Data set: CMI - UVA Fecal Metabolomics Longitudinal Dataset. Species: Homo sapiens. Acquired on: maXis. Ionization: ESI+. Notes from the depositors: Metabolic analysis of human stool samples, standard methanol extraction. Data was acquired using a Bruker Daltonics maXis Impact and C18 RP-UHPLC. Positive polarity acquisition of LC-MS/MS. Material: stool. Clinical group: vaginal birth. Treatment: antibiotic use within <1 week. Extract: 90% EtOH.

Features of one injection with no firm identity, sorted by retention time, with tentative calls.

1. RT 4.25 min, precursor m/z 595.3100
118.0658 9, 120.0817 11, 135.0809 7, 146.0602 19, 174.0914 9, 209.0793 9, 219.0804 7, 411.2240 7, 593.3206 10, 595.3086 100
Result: Fragments with one fitting formula: 135.0809 C9H11O+, 118.0658 C8H8N+. No confident formula. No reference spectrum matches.

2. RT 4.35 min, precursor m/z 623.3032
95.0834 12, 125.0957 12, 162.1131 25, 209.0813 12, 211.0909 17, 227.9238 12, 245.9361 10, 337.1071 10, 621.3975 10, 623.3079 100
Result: Best ion formula, uncertain: C30H48NaO12+. This ion alone may not settle the call.

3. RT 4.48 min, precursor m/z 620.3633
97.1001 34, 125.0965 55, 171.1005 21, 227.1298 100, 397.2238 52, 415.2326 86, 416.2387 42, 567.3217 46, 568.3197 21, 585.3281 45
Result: The ion is C30H54NO12+.

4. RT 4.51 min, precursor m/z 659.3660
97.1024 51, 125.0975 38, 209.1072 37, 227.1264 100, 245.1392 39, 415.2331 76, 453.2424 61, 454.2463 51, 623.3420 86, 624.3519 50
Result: Best ion formula, uncertain: C33H55O13+. This scan alone may not settle the call.

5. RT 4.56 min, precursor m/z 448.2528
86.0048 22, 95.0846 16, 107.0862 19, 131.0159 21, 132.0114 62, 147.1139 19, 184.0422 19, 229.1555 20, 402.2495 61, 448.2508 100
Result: Best ion formula, uncertain: C25H38NO4S+. This scan alone may not settle the call.

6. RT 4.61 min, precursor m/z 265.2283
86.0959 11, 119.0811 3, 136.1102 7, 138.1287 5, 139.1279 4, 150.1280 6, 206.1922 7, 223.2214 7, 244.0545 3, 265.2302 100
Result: Fragments with one fitting formula: 150.1280 C10H16N+. No confident formula. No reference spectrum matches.

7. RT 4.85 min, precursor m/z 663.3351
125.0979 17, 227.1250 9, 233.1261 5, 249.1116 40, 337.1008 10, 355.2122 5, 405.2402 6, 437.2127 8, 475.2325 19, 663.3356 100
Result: No confident formula. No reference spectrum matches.

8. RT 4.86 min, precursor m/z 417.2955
83.0855 28 C6H11+, 106.0494 75 C3H8NO3+, 145.0605 100 C5H9N2O3+, 163.0726 39, 187.0696 23, 266.2473 27 C17H32NO+, 267.2596 23, 284.2602 78, 312.2548 96 C18H34NO3+, 399.2848 85 C21H39N2O5+ (loss of H2O)
Result: Best ion formula, uncertain: C21H41N2O6+. This scan alone may not settle the call. Estimated probability 0.85.
